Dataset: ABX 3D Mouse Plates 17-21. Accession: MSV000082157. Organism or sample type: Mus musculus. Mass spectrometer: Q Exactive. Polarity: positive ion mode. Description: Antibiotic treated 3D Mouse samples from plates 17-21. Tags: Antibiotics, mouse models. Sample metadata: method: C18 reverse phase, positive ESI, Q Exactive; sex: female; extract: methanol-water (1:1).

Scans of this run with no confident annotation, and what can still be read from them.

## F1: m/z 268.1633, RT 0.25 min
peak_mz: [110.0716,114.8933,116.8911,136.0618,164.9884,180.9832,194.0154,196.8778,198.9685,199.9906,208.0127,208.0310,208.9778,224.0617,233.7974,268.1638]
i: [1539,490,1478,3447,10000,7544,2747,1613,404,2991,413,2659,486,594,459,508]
The ion is C11H23N3NaO3+. Another ion of the same compound would help confirm this. Much of the strong signal is not assigned to this ion.

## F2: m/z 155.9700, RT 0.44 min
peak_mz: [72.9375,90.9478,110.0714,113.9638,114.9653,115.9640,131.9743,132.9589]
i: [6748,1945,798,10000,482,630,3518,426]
Reads as inorganic or metal-containing ion. Estimated probability 0.80.

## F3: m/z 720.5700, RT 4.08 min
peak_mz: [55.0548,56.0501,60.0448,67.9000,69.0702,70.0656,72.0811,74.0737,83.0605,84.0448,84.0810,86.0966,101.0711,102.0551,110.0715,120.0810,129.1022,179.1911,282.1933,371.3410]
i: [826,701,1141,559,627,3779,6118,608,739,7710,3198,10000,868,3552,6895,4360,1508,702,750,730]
No formula scored well. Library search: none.

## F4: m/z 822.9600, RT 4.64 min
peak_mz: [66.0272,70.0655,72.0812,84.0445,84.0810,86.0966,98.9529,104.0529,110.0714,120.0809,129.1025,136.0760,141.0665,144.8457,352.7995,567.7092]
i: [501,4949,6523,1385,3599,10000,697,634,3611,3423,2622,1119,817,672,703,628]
No formula scored well. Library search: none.

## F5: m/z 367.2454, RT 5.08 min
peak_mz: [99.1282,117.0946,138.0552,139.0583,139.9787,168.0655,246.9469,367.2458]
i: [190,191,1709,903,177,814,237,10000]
Best ion formula, uncertain: C19H36NaO5+. Another ion of the same compound would help confirm this.

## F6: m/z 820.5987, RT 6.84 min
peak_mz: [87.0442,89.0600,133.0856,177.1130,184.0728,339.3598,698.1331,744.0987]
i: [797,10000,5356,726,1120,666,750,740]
[M+NH4]+ of C40H82O15; a weak lead is CCCCCCCCCCCCOCCOCCOCCOCCOCCOCCOCCOCCOCCOCCOCCOCCOCCOCCO or something close to it. Likely class: Organooxygen compounds. Estimated probability 0.52.
Fragment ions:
m/z 87.0442 C4H7O2+
m/z 89.0600 C4H9O2+
m/z 133.0856 C6H13O3+
m/z 177.1130 C8H17O4+
m/z 184.0728 C9H12O4+•
Ranked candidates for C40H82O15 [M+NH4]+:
CCCCCCCCCCCCOCCOCCOCCOCCOCCOCCOCCOCCOCCOCCOCCOCCOCCOCCO, p=0.52
none of these, p=0.48

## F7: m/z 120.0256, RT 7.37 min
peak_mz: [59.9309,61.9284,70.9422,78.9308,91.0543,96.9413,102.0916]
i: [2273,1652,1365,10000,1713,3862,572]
Reads as inorganic or metal-containing ion. Estimated probability 0.80.

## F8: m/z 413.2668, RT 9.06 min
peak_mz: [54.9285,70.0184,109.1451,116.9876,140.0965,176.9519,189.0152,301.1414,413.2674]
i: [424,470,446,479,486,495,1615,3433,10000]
[M+Na]+ of C24H38O4; a weak lead is Dioctyl Phthalate, CCCCCCCCOC(=O)c1ccccc1C(=O)OCCCCCCCC or something close to it. Likely class: Benzene and substituted derivatives. Estimated probability 0.55.
Fragment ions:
m/z 189.0152 C8H6NaO4+
m/z 301.1414 C16H22NaO4+
m/z 413.2674 precursor
Ranked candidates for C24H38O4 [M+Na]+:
Dioctyl Phthalate, CCCCCCCCOC(=O)c1ccccc1C(=O)OCCCCCCCC, p=0.55
Diisooctyl phthalate, CC(C)CCCCCOC(=O)c1ccccc1C(=O)OCCCCCC(C)C, p=0.11
CCCCCCC(C)OC(=O)c1ccccc1C(=O)OC(C)CCCCCC, p=0.05
none of these, p=0.29

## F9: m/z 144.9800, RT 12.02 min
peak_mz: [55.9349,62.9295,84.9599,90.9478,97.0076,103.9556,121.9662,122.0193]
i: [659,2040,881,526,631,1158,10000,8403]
Reads as inorganic or metal-containing ion. Estimated probability 0.80.
